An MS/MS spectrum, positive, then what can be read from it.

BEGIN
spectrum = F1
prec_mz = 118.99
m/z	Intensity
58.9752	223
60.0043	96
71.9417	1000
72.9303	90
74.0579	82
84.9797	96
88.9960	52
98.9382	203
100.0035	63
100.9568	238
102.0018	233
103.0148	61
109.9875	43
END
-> Reads as inorganic or metal-containing ion. (p = 0.65).

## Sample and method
Species named by the depositors: Data from multiple bacteria
Acquired on: LTQ FT
Preparation in this study: Direct infusion of bacterial extracts or nanoDESI-MS/MS sampling from agar cultures on LTQ FT instrument.
Sample: method: direct infusion of extract, LTQ FT
Title: Molecular networking as a dereplication strategy -Figure 4
Accession: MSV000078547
